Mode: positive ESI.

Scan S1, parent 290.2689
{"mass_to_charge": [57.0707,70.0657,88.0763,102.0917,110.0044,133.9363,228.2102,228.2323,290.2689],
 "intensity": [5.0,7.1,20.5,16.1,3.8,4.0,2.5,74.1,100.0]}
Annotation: [M+H]+ of C16H35NO3; a weak lead is 2-[decyl-[2-(2-hydroxyethoxy)ethyl]amino]ethanol, CCCCCCCCCCN(CCO)CCOCCO or something close to it. Class: Organonitrogen compounds. Retention 3.6 min.
Candidates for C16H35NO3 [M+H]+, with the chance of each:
- 2-[decyl-[2-(2-hydroxyethoxy)ethyl]amino]ethanol, CCCCCCCCCCN(CCO)CCOCCO (69%)
- not listed (31%)
Peak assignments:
- 290.2689 = precursor
- 228.2323 = C14H30NO+
- 102.0917 = C5H12NO+
- 88.0763 = C4H10NO+
- 70.0657 = C4H8N+
- 57.0707 = C4H9+

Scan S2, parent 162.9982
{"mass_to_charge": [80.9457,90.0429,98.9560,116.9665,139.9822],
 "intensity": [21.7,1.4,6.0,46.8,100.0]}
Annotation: Likely inorganic or metal-containing ion. Retention 4.0 min.

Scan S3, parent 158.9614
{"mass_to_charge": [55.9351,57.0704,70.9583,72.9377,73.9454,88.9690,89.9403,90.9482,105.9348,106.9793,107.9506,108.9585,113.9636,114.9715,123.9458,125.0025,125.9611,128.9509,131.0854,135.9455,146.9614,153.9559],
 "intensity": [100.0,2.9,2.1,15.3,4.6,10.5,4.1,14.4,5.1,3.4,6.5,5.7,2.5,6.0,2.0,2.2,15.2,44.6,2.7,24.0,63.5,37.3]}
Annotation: Likely inorganic or metal-containing ion. Retention 3.1 min.

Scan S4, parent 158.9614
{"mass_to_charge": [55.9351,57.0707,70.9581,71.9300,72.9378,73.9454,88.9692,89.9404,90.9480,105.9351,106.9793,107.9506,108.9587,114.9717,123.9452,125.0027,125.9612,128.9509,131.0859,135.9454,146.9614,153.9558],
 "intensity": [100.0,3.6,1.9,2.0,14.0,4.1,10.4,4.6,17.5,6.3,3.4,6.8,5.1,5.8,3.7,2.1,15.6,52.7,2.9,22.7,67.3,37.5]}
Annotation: Likely inorganic or metal-containing ion. Retention 3.6 min.

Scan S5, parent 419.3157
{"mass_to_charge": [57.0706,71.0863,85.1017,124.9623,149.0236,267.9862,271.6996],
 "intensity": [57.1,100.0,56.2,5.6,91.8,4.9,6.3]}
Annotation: C26H43O4+; most likely C26H42O4 as [M+H]+. No structure assigned. Class: Benzene and substituted derivatives. Retention 3.6 min.
Candidates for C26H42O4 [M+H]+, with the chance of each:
- Diisononyl phthalate, CC(C)CCCCCCOC(=O)c1ccccc1C(=O)OCCCCCCC(C)C (30%)
- Bis(3,5,5-trimethylhexyl) phthalate, CC(CCOC(=O)c1ccccc1C(=O)OCCC(C)CC(C)(C)C)CC(C)(C)C (5%)
- bis(2,4-dimethylheptyl) benzene-1,2-dicarboxylate, CCCC(C)CC(C)COC(=O)c1ccccc1C(=O)OCC(C)CC(C)CCC (3%)
- not listed (62%)
Peak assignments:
- 149.0236 = C8H5O3+
- 85.1017 = C6H13+
- 71.0863 = C5H11+
- 57.0706 = C4H9+

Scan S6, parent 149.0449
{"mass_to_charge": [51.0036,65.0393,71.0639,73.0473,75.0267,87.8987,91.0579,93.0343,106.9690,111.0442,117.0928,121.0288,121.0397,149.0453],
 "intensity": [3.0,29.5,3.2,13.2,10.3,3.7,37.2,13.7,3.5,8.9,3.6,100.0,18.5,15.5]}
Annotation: Small ions: 111.0442 C6H7O2+. Retention 4.1 min.

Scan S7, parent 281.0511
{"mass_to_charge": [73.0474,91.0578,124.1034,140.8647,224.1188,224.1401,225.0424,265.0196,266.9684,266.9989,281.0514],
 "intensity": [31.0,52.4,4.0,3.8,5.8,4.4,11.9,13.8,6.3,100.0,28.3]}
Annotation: Likely siloxane background ion. Retention 3.4 min.

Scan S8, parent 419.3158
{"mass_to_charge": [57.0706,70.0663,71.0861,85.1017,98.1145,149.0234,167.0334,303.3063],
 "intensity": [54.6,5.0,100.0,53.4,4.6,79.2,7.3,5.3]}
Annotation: C26H43O4+; most likely C26H42O4 as [M+H]+. No structure assigned. Class: Benzene and substituted derivatives. Retention 3.0 min.
Candidates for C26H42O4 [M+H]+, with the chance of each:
- Diisononyl phthalate, CC(C)CCCCCCOC(=O)c1ccccc1C(=O)OCCCCCCC(C)C (30%)
- Bis(3,5,5-trimethylhexyl) phthalate, CC(CCOC(=O)c1ccccc1C(=O)OCCC(C)CC(C)(C)C)CC(C)(C)C (5%)
- bis(2,4-dimethylheptyl) benzene-1,2-dicarboxylate, CCCC(C)CC(C)COC(=O)c1ccccc1C(=O)OCC(C)CC(C)CCC (3%)
- not listed (62%)
Peak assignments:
- 303.3063 = C22H39+
- 167.0334 = C8H7O4+
- 149.0234 = C8H5O3+
- 85.1017 = C6H13+
- 71.0861 = C5H11+
- 57.0706 = C4H9+

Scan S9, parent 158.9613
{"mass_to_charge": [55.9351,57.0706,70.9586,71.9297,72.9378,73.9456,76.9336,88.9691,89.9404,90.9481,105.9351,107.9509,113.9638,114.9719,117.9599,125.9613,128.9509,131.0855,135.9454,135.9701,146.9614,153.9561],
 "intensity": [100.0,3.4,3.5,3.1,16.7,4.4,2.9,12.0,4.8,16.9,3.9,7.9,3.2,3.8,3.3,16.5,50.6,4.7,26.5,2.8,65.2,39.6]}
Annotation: Likely inorganic or metal-containing ion. Retention 4.3 min.

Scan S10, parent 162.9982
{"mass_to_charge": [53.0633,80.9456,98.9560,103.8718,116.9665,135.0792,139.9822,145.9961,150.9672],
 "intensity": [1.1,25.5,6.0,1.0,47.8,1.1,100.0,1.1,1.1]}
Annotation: Likely inorganic or metal-containing ion. Retention 3.2 min.

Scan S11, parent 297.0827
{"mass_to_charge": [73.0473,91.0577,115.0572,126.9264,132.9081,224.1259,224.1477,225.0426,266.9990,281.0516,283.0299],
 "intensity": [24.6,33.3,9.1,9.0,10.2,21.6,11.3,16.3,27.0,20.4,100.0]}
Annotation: Probably not a sample metabolite as such: iron adduct ion, FeC10H25O4S+. Retention 2.8 min.

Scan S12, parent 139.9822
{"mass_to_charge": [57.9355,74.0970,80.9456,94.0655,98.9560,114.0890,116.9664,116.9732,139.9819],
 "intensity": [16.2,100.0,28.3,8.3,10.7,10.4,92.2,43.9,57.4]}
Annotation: Likely inorganic or metal-containing ion. Retention 3.9 min.

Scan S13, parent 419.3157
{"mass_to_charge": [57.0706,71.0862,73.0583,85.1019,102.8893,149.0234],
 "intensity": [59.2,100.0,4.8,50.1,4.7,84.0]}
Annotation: C26H43O4+; most likely C26H42O4 as [M+H]+. No structure assigned. Class: Benzene and substituted derivatives. Retention 4.1 min.
Candidates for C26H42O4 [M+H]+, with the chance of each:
- Diisononyl phthalate, CC(C)CCCCCCOC(=O)c1ccccc1C(=O)OCCCCCCC(C)C (30%)
- Bis(3,5,5-trimethylhexyl) phthalate, CC(CCOC(=O)c1ccccc1C(=O)OCCC(C)CC(C)(C)C)CC(C)(C)C (5%)
- bis(2,4-dimethylheptyl) benzene-1,2-dicarboxylate, CCCC(C)CC(C)COC(=O)c1ccccc1C(=O)OCC(C)CC(C)CCC (3%)
- not listed (62%)
Peak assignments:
- 149.0234 = C8H5O3+
- 85.1019 = C6H13+
- 71.0862 = C5H11+
- 57.0706 = C4H9+

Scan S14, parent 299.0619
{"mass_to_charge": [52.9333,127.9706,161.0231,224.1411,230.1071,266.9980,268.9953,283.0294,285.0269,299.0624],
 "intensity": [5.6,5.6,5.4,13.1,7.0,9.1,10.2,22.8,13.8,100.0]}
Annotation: Tentative composition C12H16N2O3PS+. A better scan would help confirm this. Retention 2.6 min.

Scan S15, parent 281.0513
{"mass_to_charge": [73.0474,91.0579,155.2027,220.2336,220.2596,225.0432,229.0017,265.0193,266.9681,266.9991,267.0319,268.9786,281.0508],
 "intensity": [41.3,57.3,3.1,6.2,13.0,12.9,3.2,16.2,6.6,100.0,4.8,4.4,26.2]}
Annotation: Likely siloxane background ion. Retention 2.6 min.

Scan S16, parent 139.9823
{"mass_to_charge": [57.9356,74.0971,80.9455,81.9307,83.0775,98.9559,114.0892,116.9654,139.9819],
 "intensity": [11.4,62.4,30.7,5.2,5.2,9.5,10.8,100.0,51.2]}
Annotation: Likely inorganic or metal-containing ion. Retention 3.6 min.

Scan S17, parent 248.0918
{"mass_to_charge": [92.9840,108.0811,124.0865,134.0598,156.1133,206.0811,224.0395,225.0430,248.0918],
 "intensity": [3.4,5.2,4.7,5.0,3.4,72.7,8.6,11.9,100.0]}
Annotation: Tentative composition C13H14NO4+. Retention 3.1 min.
Peak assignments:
- 248.0918 = precursor
- 206.0811 = C11H12NO3+
- 134.0598 = C8H8NO+
- 108.0811 = C7H10N+

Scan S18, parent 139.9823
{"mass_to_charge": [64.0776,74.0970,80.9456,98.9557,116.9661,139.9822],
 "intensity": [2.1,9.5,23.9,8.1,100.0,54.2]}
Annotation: Likely inorganic or metal-containing ion. Retention 2.6 min.

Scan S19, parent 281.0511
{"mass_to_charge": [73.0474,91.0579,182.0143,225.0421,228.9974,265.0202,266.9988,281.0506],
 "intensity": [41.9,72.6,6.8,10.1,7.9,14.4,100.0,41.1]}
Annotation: Likely siloxane background ion. Retention 4.1 min.

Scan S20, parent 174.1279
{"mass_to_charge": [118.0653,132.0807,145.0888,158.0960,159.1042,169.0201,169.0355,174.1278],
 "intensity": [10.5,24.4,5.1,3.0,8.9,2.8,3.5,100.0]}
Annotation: Tentatively 2,2,4-Trimethyl-1,2-dihydroquinoline, CC1=CC(C)(C)Nc2ccccc21 (C12H15N, [M+H]+). Class: Quinolines and derivatives. Retention 3.7 min.
Candidates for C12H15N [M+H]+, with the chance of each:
- 2,2,4-Trimethyl-1,2-dihydroquinoline, CC1=CC(C)(C)Nc2ccccc21 (66%)
- not listed (34%)
Peak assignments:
- 174.1278 = precursor
- 159.1042 = C11H13N+•
- 158.0960 = C11H12N+
- 145.0888 = C10H11N+•
- 132.0807 = C9H10N+
- 118.0653 = C8H8N+

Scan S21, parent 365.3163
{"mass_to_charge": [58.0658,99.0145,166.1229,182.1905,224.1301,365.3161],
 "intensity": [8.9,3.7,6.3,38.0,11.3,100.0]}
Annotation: C22H41N2O2+; most likely C22H40N2O2 as [M+H]+. No structure assigned. Retention 4.1 min.
Candidates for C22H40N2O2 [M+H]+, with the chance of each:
- CC1(C)CC2(CC(C)(C)N1)OC1(CCCCCCCCCCC1)NC2=O (40%)
- CCCCCCCCC1CC2(C1)NC(=O)C1(CC(C)(C)NC(C)(C)C1)O2 (18%)
- N',N'-dicyclohexyldecanediamide, NC(=O)CCCCCCCCC(=O)N(C1CCCCC1)C1CCCCC1 (17%)
- not listed (25%)
Peak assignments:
- 365.3161 = precursor
- 182.1905 = C12H24N+
- 166.1229 = C10H16NO+
- 58.0658 = C3H8N+

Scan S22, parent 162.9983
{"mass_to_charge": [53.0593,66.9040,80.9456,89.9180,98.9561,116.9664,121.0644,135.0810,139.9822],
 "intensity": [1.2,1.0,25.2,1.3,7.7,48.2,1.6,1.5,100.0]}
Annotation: Likely inorganic or metal-containing ion. Retention 2.9 min.

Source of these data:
The study covers: Botrytis cinerea, Bacillus subtilis
Mass spectrometer: Q Exactive HF
This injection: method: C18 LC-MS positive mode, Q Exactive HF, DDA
Title: Botrytis-Bacillus - Interaction
